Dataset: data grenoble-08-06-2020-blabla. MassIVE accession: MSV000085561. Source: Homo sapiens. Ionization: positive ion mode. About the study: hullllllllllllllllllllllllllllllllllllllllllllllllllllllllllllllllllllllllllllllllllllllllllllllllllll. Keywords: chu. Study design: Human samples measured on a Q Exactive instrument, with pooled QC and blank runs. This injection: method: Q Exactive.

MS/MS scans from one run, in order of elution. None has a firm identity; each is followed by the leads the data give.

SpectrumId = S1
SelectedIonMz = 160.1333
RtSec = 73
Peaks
55.0551 / 16 <C4H7+>
56.0503 / 9 <C3H6N+>
56.9429 / 2
58.0295 / 1
58.0660 / 1
59.0500 / 3 <C3H7O+>
60.0452 / 9 <C2H6NO+>
60.0816 / 30 <C3H10N+>
72.0816 / 1
72.9378 / 4
74.0607 / 13 <C3H8NO+ loss of C5H10O>
83.0497 / 9 <C5H7O+ loss of C3H11NO>
86.0606 / 28 <C4H8NO+ loss of C4H10O>
86.0968 / 1
88.0398 / 17 <C3H6NO2+ loss of C5H12>
90.9482 / 2
101.0601 / 46 <C5H9O2+ loss of C3H9N>
102.0554 / 7 <C4H8NO2+ loss of C4H10>
104.0709 / 2 <C4H10NO2+ loss of C4H8>
106.9432 / 1
113.9640 / 8
114.0552 / 23
114.0916 / 3 <C6H12NO+ loss of C2H6O>
117.0570 / 1
118.0653 / 9
131.9743 / 4
132.0656 / 60
141.9585 / 1
148.9767 / 1
160.1331 / 100 <C8H18NO2+ precursor>
Call: The ion is C8H18NO2+. Confidence 0.97.

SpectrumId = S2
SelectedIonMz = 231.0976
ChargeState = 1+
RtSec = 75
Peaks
56.0503 / 8 <C3H6N+>
58.0659 / 16 <C3H8N+>
70.0658 / 34 <C4H8N+>
72.0451 / 4
72.0815 / 11 <C4H10N+>
73.0290 / 3
74.0607 / 2
84.0812 / 3
85.0766 / 3
86.0843 / 2
88.0762 / 1
98.0603 / 2
98.0843 / 7
102.0553 / 37 <C4H8NO2+>
113.1076 / 19 <C6H13N2+>
114.0553 / 2
115.1232 / 1
116.0708 / 100 <C5H10NO2+>
130.0738 / 4
157.0971 / 55 <C7H13N2O2+ loss of C2H2O3>
159.1127 / 11 <C7H15N2O2+ loss of C2O3>
171.0765 / 1
185.0921 / 23 <C8H13N2O3+ loss of CH2O2>
203.1024 / 95 <C8H15N2O4+ loss of CO>
213.0870 / 9 <C9H13N2O4+ loss of H2O>
231.0975 / 36 <C9H15N2O5+ precursor>
Call: Ion C9H15N2O5+, likely [M+H]+ of C9H14N2O5; structure open. Confidence 0.85.

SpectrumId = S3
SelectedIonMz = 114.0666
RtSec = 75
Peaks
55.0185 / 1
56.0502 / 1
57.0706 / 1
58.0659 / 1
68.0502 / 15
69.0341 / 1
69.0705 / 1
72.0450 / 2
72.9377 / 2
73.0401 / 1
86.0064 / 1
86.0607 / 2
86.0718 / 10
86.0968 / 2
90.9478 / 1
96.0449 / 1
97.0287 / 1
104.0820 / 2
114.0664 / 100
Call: [M+H]+ of C4H7N3O; best candidate, uncertain: Creatinine, CN1CC(=O)NC1=N.

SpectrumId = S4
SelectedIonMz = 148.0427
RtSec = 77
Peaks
55.0186 / 11 <C3H3O+ loss of C2H7NOS>
58.9958 / 100 <C2H3S+ loss of C3H7NO2>
59.0527 / 3
61.0114 / 5 <C2H5S+ loss of C3H5NO2>
69.0693 / 4 <C5H9+ loss of HNO2S>
69.0727 / 4
74.0066 / 6 <C2H4NS+ loss of C3H6O2>
74.0245 / 31 <C2H4NO2+ loss of C3H6S>
76.0222 / 33 <C2H6NS+ loss of C3H4O2>
84.0450 / 20 <C4H6NO+ loss of CH4OS>
84.0816 / 7 <C5H10N+ loss of O2S>
85.0113 / 98 <C4H5S+ loss of CH5NO2>
85.0483 / 11
85.0847 / 7
86.9905 / 71 <C3H3OS+ loss of C2H7NO>
87.0345 / 4
88.0399 / 5 <C3H6NO2+ loss of C2H4S>
100.0079 / 4
102.0376 / 92 <C4H8NS+ loss of CH2O2>
105.0009 / 54 <C3H5O2S+ loss of C2H5N>
119.0962 / 4
131.0162 / 81 <C5H7O2S+ loss of NH3>
131.0538 / 10
131.0906 / 4
148.0419 / 85 <C5H10NO2S+ precursor>
Call: [M+H]+ of C5H9NO2S; best candidate, uncertain: 2-methyl-1,3-thiazolidine-4-carboxylic acid, CC1NC(C(=O)O)CS1. Confidence 0.68.
Chance of each structure for C5H9NO2S [M+H]+: 2-methyl-1,3-thiazolidine-4-carboxylic acid, CC1NC(C(=O)O)CS1, p=0.68 | something else, p=0.32

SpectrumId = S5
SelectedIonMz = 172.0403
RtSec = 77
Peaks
55.0551 / 14 <C4H7+>
56.9656 / 8
57.0346 / 6 <C3H5O+>
58.0659 / 19 <C3H8N+>
68.0502 / 24 <C4H6N+>
70.0656 / 11 <C4H8N+>
72.0451 / 10 <C3H6NO+ loss of C2H5NaOS>
72.0816 / 7 <C4H10N+ loss of CHNaO2S>
73.0480 / 6
84.0450 / 9 <C4H6NO+ loss of CH5NaOS>
84.0814 / 13 <C5H10N+ loss of HNaO2S>
84.9603 / 77
89.0715 / 15
98.0606 / 11 <C5H8NO+ loss of H3NaOS>
100.0247 / 9
102.9706 / 12
109.1019 / 9
114.0553 / 100 <C5H8NO2+ loss of H3NaS>
114.0917 / 8
126.0559 / 7
126.0918 / 24
126.1281 / 41
131.0191 / 18
148.9774 / 12
149.0301 / 7
149.9403 / 9
154.0345 / 20
154.0859 / 17
155.0453 / 7
172.0408 / 52 <C5H11NNaO2S+ precursor>
Call: Tentative composition C5H11NNaO2S+. A better scan would help confirm this. Confidence 0.72.

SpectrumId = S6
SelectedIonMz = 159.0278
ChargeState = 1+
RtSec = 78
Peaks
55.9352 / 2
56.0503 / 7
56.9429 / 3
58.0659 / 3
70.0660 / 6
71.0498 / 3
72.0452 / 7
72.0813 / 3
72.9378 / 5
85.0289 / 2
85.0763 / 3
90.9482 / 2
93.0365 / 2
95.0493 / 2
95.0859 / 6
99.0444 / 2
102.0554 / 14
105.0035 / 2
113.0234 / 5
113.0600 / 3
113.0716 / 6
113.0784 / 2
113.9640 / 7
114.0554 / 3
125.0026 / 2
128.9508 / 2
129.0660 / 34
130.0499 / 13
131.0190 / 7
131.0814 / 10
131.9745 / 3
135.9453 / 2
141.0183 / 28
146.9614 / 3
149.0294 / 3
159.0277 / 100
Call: Tentative composition C5H4N4NaO+. Another ion of the same compound would help confirm this.

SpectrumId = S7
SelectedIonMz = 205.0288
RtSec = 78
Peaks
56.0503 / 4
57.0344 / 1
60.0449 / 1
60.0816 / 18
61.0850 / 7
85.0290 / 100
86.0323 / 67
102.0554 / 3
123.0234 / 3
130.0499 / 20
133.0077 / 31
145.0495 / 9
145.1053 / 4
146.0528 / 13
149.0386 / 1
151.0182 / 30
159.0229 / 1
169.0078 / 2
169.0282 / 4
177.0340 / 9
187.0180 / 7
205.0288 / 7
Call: Low-mass fragments fit 130.0499 C5H8NO3+, 85.0290 C4H5O2+.

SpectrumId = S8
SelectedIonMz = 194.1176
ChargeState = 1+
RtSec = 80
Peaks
58.0659 / 19 <C3H8N+>
59.0738 / 1
68.9978 / 1
107.0495 / 8 <C7H7O+ loss of C4H9NO>
112.0114 / 1
129.0185 / 1
130.0218 / 5
135.0441 / 63 <C8H7O2+ loss of C3H9N>
140.0060 / 2
158.0166 / 2
194.1176 / 100 <C11H16NO2+ precursor>
Call: [M]+ of C11H16NO2; best candidate, uncertain: (4-carboxyphenyl)methyl-trimethylazanium, C[N+](C)(C)Cc1ccc(C(=O)O)cc1. Confidence 0.57.
Chance of each structure for C11H16NO2 [M]+: (4-carboxyphenyl)methyl-trimethylazanium, C[N+](C)(C)Cc1ccc(C(=O)O)cc1, p=0.57 | (3-carboxyphenyl)methyl-trimethylazanium, C[N+](C)(C)Cc1cccc(C(=O)O)c1, p=0.06 | something else, p=0.37

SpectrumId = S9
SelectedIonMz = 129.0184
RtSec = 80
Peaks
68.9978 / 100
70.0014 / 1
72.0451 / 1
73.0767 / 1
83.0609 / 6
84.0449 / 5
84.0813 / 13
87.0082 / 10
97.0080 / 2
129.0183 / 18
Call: Losses from the precursor: C2H2O to 87.0082, C2H4O2 to 68.9978. Low-mass fragments fit 87.0082 C3H3O3+.

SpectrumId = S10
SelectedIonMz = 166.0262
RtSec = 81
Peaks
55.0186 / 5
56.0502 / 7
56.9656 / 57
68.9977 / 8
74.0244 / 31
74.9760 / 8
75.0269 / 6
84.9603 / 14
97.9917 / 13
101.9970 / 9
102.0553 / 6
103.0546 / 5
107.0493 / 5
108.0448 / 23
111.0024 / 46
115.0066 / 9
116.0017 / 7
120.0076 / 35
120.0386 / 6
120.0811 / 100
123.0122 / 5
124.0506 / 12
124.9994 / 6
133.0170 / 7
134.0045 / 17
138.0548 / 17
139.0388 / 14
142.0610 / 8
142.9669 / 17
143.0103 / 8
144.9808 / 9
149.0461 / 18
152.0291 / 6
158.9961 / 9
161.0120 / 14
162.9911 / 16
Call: Tentative composition C6H9KNO2+. Another ion of the same compound would help confirm this.

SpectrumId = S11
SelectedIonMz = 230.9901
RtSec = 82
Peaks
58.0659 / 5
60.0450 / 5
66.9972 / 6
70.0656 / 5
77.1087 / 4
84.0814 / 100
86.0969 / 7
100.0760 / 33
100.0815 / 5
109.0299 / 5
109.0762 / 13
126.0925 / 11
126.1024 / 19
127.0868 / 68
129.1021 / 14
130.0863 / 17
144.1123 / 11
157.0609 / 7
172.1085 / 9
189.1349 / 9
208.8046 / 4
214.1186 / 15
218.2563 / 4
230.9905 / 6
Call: Unassigned.

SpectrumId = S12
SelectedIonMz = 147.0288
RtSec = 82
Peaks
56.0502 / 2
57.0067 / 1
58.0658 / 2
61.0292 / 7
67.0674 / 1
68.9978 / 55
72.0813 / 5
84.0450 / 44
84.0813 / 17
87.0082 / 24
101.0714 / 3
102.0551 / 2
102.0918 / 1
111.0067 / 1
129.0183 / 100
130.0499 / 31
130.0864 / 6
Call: Losses from the precursor: H2O to 129.0183, C2H4O2 to 87.0082. Low-mass fragments fit 87.0082 C3H3O3+, 84.0450 C4H6NO+.

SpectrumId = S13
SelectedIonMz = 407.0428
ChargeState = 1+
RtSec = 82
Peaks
89.1018 / 1
109.8682 / 1
117.0398 / 5
119.0191 / 6
127.0242 / 3
135.0502 / 3
137.1257 / 1
145.0344 / 18
157.0697 / 1
159.0504 / 1
163.0447 / 5
171.0142 / 1
185.0657 / 4 <C5H13O7+>
187.0458 / 2
189.0239 / 5 <C3H9O9+>
195.0505 / 3
201.0611 / 3
211.0453 / 2
213.0606 / 8 <C6H13O8+>
215.0161 / 100 <C6H8NaO7+>
239.0398 / 2
257.0504 / 2
285.8091 / 1
301.0400 / 3
319.0533 / 1
327.0241 / 1
368.9082 / 1
371.0092 / 2
389.0203 / 11
Call: Likely Citric acid, O=C(O)CC(O)(CC(=O)O)C(=O)O (C6H8O7, [2M+Na]+). Likely class: Carboxylic acids and derivatives. Another ion of the same compound would help confirm this. Confidence 0.83.

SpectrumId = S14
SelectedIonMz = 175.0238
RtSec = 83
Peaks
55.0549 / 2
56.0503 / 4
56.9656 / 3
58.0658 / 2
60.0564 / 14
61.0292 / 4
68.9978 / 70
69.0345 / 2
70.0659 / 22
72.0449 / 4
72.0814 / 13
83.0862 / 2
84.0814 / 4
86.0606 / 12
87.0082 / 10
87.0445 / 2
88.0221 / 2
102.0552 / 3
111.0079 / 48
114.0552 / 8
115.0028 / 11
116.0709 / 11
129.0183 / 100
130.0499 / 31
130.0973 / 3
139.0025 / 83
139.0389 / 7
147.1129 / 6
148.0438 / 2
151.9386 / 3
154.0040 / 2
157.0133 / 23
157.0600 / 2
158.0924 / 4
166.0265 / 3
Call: Losses from the precursor: H2O to 157.0133, 2 H2O to 139.0025, CH2O2 to 129.0183, CH2O2 + H2O to 111.0079. Low-mass fragments fit 115.0028 C4H3O4+, 111.0079 C5H3O3+, 87.0082 C3H3O3+.

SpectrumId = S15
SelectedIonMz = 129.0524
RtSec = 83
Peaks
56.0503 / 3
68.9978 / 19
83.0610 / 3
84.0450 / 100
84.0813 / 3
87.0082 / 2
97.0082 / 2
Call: Tentative composition C4H10NaO3+. Another ion of the same compound would help confirm this. Much of the strong signal is not assigned to this ion.

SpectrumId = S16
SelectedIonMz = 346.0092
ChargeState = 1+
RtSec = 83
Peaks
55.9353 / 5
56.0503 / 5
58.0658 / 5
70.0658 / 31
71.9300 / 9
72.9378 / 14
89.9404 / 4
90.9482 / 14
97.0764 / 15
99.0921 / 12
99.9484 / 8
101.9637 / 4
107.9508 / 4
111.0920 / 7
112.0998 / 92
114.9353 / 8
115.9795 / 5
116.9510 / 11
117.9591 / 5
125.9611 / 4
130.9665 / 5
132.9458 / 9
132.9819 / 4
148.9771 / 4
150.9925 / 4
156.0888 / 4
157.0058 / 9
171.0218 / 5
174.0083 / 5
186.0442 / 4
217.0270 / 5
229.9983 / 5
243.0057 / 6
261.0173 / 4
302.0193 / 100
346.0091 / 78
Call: Reads as iron adduct ion (FeC10H14N2O8+). Confidence 0.67.
